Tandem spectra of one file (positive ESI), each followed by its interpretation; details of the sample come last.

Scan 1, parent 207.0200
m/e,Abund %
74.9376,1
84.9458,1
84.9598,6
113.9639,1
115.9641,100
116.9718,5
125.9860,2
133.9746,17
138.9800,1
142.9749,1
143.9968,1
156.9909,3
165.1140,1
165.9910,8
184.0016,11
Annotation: Likely inorganic or metal-containing ion. This scan alone may not settle the call. Observed at 493 s.

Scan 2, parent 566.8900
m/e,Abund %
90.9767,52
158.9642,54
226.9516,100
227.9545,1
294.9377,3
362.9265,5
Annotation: Likely inorganic or metal-containing ion. Observed at 492 s.

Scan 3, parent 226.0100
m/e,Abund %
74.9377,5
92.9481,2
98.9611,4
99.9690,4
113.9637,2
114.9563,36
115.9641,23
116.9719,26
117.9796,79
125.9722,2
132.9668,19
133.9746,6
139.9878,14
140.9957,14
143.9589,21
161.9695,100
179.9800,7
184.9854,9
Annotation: Likely inorganic or metal-containing ion. Observed at 494 s.

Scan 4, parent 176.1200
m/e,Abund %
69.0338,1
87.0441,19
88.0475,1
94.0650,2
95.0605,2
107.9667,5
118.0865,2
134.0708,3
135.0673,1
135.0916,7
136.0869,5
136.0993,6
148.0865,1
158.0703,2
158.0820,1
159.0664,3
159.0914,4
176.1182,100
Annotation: Tentative composition C10H14N3+. Observed at 484 s.

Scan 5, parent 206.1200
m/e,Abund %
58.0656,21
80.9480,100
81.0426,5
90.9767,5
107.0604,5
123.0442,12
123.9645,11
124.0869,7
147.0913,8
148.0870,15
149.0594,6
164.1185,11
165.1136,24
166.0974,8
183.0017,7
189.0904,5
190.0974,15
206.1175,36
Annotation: Low-mass fragments fit 58.0656 C3H8N+. Observed at 490 s.

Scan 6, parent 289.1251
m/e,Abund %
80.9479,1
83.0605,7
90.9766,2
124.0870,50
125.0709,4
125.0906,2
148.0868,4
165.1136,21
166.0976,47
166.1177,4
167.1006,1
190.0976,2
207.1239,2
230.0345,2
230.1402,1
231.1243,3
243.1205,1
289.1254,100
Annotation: Tentative composition C11H22NaO7+. Another ion of the same compound would help confirm this. Observed at 492 s.

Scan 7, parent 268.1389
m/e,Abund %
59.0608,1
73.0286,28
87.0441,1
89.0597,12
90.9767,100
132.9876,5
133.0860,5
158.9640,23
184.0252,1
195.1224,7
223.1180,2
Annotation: Low-mass fragments fit 133.0860 C6H13O3+, 89.0597 C4H9O2+, 73.0286 C3H5O2+. Observed at 490 s.

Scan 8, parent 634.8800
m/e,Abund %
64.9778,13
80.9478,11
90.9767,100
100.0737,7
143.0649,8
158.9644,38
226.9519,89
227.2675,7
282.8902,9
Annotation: Likely inorganic or metal-containing ion. Observed at 493 s.

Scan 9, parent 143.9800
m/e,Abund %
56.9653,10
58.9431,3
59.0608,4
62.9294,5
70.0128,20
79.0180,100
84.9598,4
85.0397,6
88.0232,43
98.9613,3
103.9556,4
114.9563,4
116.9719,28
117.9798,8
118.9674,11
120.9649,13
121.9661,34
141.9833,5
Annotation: Likely inorganic or metal-containing ion. Observed at 494 s.

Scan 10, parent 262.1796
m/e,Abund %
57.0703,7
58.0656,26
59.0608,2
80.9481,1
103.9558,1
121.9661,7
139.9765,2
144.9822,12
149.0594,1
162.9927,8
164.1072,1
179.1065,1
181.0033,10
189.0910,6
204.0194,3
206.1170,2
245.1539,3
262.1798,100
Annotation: C16H24NO2+; most likely C16H23NO2 as [M+H]+. No structure assigned. This scan alone may not settle the call. Observed at 491 s.
Fragment ions: 57.0703 = C4H9+ | 58.0656 = C3H8N+ | 149.0594 = C9H9O2+ loss of C7H15N | 164.1072 = C10H14NO+ loss of C6H10O | 179.1065 = C11H15O2+ loss of C5H9N | 189.0910 = C12H13O2+ loss of C4H11N | 206.1170 = C12H16NO2+ loss of C4H8 | 245.1539 = C16H21O2+ loss of NH3 | 262.1798 = C16H24NO2+ precursor

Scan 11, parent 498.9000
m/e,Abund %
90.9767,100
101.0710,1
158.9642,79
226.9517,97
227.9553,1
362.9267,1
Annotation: Probably not a sample metabolite as such: salt cluster ion, C7H3O10F6Na6+. Observed at 492 s.

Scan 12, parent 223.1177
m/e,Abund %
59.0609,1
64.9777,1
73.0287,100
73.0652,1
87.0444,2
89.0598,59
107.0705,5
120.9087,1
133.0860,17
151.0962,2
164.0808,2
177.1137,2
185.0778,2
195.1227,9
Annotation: [M+H]+ of C9H18O6; best candidate, uncertain: 2-[2-[2-(2-hydroxyethoxy)ethoxy]ethoxy]ethyl formate, O=COCCOCCOCCOCCO. Observed at 484 s.
Fragment ions: 73.0287 = C3H5O2+ loss of C6H14O4 | 89.0598 = C4H9O2+ loss of C5H10O4 | 107.0705 = C4H11O3+ loss of C5H8O3 | 133.0860 = C6H13O3+ loss of C3H6O3 | 195.1227 = C8H19O5+ loss of CO
Candidates for C9H18O6 [M+H]+, with the chance of each: 54% 2-[2-[2-(2-hydroxyethoxy)ethoxy]ethoxy]ethyl formate, O=COCCOCCOCCOCCO | 46% none of these

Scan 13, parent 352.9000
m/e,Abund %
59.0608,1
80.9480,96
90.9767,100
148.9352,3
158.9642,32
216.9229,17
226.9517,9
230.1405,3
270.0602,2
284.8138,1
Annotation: Likely inorganic or metal-containing ion. Observed at 491 s.

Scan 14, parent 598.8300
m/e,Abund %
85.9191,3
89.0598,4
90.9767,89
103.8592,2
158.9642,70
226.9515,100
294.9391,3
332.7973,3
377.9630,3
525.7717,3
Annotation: Likely inorganic or metal-containing ion. Observed at 479 s.

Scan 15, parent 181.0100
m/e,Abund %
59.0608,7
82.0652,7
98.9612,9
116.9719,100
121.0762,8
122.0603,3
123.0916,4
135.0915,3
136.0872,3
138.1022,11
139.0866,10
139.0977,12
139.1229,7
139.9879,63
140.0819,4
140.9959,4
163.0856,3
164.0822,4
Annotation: Likely inorganic or metal-containing ion. This scan alone may not settle the call. Observed at 485 s.

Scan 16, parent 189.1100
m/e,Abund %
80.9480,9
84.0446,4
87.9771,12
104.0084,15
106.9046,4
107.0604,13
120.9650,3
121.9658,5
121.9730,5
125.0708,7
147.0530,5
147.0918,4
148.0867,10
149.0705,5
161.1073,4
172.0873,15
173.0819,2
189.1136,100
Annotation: Low-mass fragments fit 107.0604 C6H7N2+. Observed at 489 s.

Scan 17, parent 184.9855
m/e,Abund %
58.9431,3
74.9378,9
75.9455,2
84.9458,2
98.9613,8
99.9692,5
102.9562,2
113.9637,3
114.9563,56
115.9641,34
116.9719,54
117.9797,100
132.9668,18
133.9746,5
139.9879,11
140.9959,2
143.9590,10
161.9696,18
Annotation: Likely inorganic or metal-containing ion. Observed at 493 s.

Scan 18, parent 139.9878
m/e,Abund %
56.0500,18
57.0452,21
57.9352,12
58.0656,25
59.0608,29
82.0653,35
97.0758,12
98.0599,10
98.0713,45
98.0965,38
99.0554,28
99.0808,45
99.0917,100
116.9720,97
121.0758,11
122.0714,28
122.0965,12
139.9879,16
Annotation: No annotation. Observed at 485 s.

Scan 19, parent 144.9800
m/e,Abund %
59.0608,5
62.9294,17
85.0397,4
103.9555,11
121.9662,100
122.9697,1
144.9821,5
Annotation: Likely inorganic or metal-containing ion. This scan alone may not settle the call. Observed at 480 s.

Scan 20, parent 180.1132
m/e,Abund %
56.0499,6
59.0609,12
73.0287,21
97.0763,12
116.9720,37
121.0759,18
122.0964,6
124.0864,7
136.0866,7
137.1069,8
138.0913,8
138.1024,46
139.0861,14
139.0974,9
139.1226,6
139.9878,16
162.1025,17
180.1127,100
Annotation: Tentative composition C9H14N3O+. Observed at 489 s.
Fragment ions: 56.0499 = C3H6N+ loss of C6H8N2O | 59.0609 = C2H7N2+ loss of C7H7NO | 97.0763 = C5H9N2+ loss of C4H5NO | 121.0759 = C7H9N2+ loss of C2H5NO | 122.0964 = C8H12N+ loss of CH2N2O | 124.0864 = C6H10N3+ loss of C3H4O | 136.0866 = C7H10N3+ loss of C2H4O | 137.1069 = C8H13N2+ loss of HNCO | 138.0913 = C8H12NO+ loss of CH2N2 | 138.1024 = C7H12N3+ loss of C2H2O | 139.0861 = C7H11N2O+ loss of C2H3N | 162.1025 = C9H12N3+ loss of H2O | 180.1127 = C9H14N3O+ precursor

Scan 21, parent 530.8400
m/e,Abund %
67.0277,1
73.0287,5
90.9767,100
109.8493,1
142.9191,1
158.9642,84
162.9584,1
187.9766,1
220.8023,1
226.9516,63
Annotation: Probably not a sample metabolite as such: salt cluster ion, C5H9O12Cl2Na7K+. Observed at 482 s.

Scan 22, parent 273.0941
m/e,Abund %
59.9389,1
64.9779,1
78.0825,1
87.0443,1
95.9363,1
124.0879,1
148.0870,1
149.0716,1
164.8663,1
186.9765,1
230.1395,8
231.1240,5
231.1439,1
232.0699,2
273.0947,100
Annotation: Low-mass fragments fit 148.0870 C8H10N3+, 87.0443 C4H7O2+. Observed at 488 s.

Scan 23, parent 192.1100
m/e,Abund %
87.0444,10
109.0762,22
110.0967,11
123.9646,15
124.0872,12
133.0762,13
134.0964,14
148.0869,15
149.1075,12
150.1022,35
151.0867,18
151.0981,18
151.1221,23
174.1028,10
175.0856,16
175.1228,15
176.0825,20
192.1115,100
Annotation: Low-mass fragments fit 150.1022 C8H12N3+, 148.0869 C8H10N3+, 110.0967 C7H12N+, 109.0762 C6H9N2+. Observed at 490 s.

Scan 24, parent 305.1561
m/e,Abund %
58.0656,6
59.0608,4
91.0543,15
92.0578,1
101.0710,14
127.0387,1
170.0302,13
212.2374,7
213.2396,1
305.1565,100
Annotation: Tentative composition C12H26NaO7+. Another ion of the same compound would help confirm this. Observed at 481 s.

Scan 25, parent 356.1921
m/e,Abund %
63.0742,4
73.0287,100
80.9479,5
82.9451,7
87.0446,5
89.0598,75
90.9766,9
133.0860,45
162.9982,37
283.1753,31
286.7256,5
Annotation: Tentative composition C14H30NO9+. Observed at 488 s.
Fragment ions: 73.0287 = C3H5O2+ | 87.0446 = C4H7O2+ | 89.0598 = C4H9O2+ | 133.0860 = C6H13O3+ | 283.1753 = C12H27O7+ loss of C2H3NO2
Candidates for C14H26O9 [M+NH4]+, with the chance of each: 9% O=COCCOCCOCCOCCOCCOCCOC=O (in silico) | 4% O=C(O)CCOCCOCCOCCOCCOCCC(=O)O | 87% none of these

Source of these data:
Source given for the study: environmental samples
Instrument: Q Exactive
Preparation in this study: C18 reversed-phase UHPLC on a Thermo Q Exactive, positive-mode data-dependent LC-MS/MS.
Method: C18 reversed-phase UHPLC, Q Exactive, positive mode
Title: EMP 500 Metabolomics
